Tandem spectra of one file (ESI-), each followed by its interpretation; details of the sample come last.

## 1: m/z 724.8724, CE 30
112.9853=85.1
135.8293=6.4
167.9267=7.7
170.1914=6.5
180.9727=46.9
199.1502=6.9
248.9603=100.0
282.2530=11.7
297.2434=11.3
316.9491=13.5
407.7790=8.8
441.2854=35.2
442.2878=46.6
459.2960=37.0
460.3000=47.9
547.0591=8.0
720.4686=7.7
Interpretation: Likely salt cluster ion: C11H7O18F6Na8-. (p = 0.85). Retention time: 554 s.

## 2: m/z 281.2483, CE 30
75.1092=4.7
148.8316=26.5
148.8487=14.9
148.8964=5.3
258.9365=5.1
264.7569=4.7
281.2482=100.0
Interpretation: Ion formula C18H33O2-; adduct and structure open. May be an in-source fragment. Retention time: 555 s.

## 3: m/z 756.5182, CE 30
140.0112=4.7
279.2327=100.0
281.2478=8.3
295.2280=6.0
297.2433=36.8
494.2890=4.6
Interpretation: Ion C41H75NO9P-, likely [M-H]- of C41H76NO9P; structure open. Class: Glycerophospholipids. (p = 0.96). Retention time: 556 s.
Peaks: 494.2890: C23H45NO8P-; 297.2433: C18H33O3-; 295.2280: C18H31O3-; 281.2478: C18H33O2-; 279.2327: C18H31O2-; 140.0112: C2H7NO4P-

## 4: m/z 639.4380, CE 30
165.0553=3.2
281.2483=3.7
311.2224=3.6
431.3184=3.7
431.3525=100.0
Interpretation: Tentative composition C36H61O9-. The selected precursor is its M+2 isotope peak. (p = 0.72). Retention time: 556 s.

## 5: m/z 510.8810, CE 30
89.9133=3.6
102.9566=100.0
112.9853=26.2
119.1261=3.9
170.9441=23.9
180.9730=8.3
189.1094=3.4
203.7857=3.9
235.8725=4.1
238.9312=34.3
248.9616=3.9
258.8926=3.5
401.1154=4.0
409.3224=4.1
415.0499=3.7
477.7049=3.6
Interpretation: Reads as inorganic or metal-containing ion. (p = 0.80). Retention time: 556 s.

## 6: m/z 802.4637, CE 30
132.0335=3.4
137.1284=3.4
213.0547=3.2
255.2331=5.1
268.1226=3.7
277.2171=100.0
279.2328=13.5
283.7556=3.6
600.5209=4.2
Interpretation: Probably PE 36:6, C41H70NO8P, as [M-H+HCOONa]-. This ion alone may not settle the call. (p = 0.78). Retention time: 556 s.
Peaks: 279.2328: C18H31O2-; 277.2171: C18H29O2-; 255.2331: C16H31O2-

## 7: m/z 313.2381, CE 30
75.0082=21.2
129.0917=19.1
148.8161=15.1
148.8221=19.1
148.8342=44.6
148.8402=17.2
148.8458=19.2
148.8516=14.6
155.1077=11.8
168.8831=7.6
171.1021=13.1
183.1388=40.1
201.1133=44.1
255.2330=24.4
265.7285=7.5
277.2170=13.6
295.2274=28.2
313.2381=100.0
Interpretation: Ion formula C18H33O4-; adduct and structure open. (p = 0.99). Retention time: 556 s.
Peaks: 313.2381: C18H33O4- precursor; 295.2274: C18H31O3- (loss of H2O); 277.2170: C18H29O2- (loss of 2 H2O); 255.2330: C16H31O2- (loss of C2H2O2); 201.1133: C10H17O4- (loss of C8H16); 183.1388: C11H19O2- (loss of C7H14O2); 171.1021: C9H15O3- (loss of C9H18O); 155.1077: C9H15O2- (loss of C9H18O2); 129.0917: C7H13O2- (loss of C11H20O2); 75.0082: C2H3O3-

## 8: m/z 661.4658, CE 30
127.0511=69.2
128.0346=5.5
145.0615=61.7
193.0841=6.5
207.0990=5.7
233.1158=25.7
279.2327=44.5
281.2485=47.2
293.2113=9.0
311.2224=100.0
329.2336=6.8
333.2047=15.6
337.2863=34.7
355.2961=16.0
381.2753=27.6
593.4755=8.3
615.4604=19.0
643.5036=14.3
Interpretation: Tentative composition C37H66NaO8-. This ion alone may not settle the call. (p = 0.76) The spectrum may be mixed. Retention time: 557 s.
Peaks: 615.4604: C36H64NaO6- (loss of CH2O2); 381.2753: C24H38NaO2-; 355.2961: C23H40NaO-; 333.2047: C18H30NaO4-; 329.2336: C18H33O5-; 311.2224: C18H31O4-; 293.2113: C18H29O3-; 281.2485: C18H33O2-; 279.2327: C18H31O2-; 233.1158: C12H18NaO3-; 207.0990: C10H16NaO3-; 193.0841: C9H14NaO3-

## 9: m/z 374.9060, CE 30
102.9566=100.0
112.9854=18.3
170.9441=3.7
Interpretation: Likely salt cluster ion: C5H5O10ClNa5-. (p = 0.97). Retention time: 558 s.

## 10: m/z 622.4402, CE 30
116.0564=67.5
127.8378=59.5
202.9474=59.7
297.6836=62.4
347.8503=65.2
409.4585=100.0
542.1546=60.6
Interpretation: Ion formula C36H61O8-; adduct and structure open. The selected precursor is its M+1 isotope peak. Retention time: 560 s.

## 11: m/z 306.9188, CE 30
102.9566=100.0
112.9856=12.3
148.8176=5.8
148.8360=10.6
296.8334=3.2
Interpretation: Reads as inorganic or metal-containing ion. (p = 0.80). Retention time: 560 s.

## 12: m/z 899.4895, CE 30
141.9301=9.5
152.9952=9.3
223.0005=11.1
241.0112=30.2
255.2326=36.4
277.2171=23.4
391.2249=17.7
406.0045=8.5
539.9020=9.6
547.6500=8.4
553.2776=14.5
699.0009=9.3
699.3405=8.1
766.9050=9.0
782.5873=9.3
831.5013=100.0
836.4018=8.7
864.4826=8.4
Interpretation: Probably PI 34:3, C43H77O13P, as [M-H+HCOONa]-. This ion alone may not settle the call. (p = 0.88). Retention time: 561 s.
Peaks: 277.2171: C18H29O2-; 255.2326: C16H31O2-

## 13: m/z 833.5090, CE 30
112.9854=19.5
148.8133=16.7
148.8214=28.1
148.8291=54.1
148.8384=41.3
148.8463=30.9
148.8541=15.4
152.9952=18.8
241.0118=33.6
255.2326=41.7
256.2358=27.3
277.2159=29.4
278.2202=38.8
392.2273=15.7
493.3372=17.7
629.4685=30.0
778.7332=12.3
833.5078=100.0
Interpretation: Ion formula C43H76O13P-; adduct and structure open. The selected precursor is its M+2 isotope peak. Retention time: 562 s.

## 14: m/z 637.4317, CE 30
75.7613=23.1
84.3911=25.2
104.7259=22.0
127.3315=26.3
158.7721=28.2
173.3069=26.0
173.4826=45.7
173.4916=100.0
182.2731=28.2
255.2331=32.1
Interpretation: Tentative composition C36H61O9-. This scan alone may not settle the call. Some main peaks are unassigned, so the spectrum may be mixed. Retention time: 562 s.

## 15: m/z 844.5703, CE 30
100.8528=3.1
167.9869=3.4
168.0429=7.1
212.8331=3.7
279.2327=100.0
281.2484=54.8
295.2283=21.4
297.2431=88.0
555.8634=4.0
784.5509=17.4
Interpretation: Probably PC 36:3;O, C44H82NO9P, as [M+HCOO]-. (p = 0.87). Retention time: 563 s.
Peaks: 784.5509: C43H79NO9P- (loss of C2H4O2); 297.2431: C18H33O3-; 295.2283: C18H31O3-; 281.2484: C18H33O2-; 279.2327: C18H31O2-; 168.0429: C4H11NO4P-

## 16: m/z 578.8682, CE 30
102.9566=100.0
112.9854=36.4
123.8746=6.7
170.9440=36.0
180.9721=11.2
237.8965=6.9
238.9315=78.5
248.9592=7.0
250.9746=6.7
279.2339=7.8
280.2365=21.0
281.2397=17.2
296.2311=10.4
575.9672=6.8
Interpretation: Reads as inorganic or metal-containing ion. (p = 0.80). Retention time: 565 s.

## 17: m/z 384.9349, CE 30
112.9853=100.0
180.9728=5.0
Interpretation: Likely salt cluster ion: C6O6F9Na2-. (p = 0.96). Retention time: 566 s.

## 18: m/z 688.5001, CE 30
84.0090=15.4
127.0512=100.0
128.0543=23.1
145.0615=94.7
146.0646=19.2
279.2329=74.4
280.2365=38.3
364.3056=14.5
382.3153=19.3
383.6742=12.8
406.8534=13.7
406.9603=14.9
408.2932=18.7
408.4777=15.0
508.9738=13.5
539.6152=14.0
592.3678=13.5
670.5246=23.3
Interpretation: No annotation. Retention time: 566 s.

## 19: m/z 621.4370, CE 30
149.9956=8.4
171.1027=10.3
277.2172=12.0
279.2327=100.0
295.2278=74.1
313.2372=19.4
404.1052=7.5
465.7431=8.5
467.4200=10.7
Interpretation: Ion formula C36H61O8-; adduct and structure open. This scan alone may not settle the call. (p = 0.90). Retention time: 566 s.
Possible structures for C35H60O6 [M+HCOO]- (probability): Daucosterol, CCC(CCC(C)C1CCC2C3CC=C4CC(OC5OC(CO)C(O)C(O)C5O)CCC4(C)C3CCC12C)C(C)C, p=31%; other, p=69%
Peaks: 313.2372: C18H33O4-; 295.2278: C18H31O3-; 279.2327: C18H31O2-; 277.2172: C18H29O2-; 171.1027: C9H15O3-

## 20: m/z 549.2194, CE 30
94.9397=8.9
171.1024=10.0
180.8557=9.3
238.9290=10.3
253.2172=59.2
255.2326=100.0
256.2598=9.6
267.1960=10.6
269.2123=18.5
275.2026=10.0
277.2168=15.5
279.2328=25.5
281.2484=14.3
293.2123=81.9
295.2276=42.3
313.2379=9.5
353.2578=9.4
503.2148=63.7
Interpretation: Ranked ion formulas (unconfirmed): C24H37O14- (score 0.90, explains 77%). If C24H37O14-: main product ions: 503.2148 C23H35O12-, 313.2379 C18H33O4-, 295.2276 C18H31O3-, 293.2123 C18H29O3-, 281.2484 C18H33O2-, 279.2328 C18H31O2-, 277.2168 C18H29O2-, 275.2026 C18H27O2-, 269.2123 C16H29O3-, 267.1960 C16H27O3-, 255.2326 C16H31O2-, 253.2172 C16H29O2-, 171.1024 C9H15O3-. Neutral losses: CH2O2 to 503.2148. The spectrum may be mixed. Retention time: 567 s.

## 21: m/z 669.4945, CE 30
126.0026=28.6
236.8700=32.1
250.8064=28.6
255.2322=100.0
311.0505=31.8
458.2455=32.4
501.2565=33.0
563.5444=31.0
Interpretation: Tentative composition C38H69O9-. This scan alone may not settle the call. Some main peaks are unassigned, so the spectrum may be mixed. Retention time: 567 s.

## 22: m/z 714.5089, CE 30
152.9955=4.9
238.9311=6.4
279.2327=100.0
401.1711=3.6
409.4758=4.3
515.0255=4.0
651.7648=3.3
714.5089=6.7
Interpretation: Ion C39H73NO8P-, likely [M-H]- of C39H74NO8P; structure open. Class: Glycerophospholipids. (p = 0.97). Retention time: 567 s.
Possible structures for C39H74NO8P [M-H]- (probability): CCCCCC=CCC=CCCCCCCCC(=O)OCC(O)COP(=O)(O)OCCNC(=O)CCCCCCCCCCCCCCC, p=20%; other, p=80%
Peaks: 714.5089: C39H73NO8P- precursor; 409.4758: C29H61-; 279.2327: C18H31O2-; 152.9955: C3H6O5P-

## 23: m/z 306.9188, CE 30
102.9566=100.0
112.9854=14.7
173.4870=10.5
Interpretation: Likely salt cluster ion: C4H4O8ClNa4-. (p = 0.97). Retention time: 567 s.

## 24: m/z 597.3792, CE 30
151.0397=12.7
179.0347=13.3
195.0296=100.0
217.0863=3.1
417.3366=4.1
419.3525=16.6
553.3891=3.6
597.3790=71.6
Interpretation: Ranked ion formulas (unconfirmed): C36H53O7- (score 0.84, explains 83%). If C36H53O7-: fragments: 419.3525 C27H47O3-, 417.3366 C27H45O3-, 195.0296 C9H7O5-, 179.0347 C9H7O4-, 151.0397 C8H7O3-. Retention time: 568 s.

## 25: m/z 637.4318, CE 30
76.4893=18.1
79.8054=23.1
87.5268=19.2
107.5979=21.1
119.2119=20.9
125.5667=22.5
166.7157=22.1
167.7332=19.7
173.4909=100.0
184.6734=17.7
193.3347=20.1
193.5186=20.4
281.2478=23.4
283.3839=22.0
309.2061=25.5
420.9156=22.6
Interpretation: Tentative composition C36H61O9-. Some main peaks are unassigned, so the spectrum may be mixed. Retention time: 570 s.

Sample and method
Organism: Helicoverpa armigera
Instrument: Thermo Fusion Tribrid Orbitrap
Material: whole larvae
Medium: artificial diet
Treatment: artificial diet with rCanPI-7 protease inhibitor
Method: negative mode
Time: early response (0.5-6 h)
Run details: sample source: Early
Dataset: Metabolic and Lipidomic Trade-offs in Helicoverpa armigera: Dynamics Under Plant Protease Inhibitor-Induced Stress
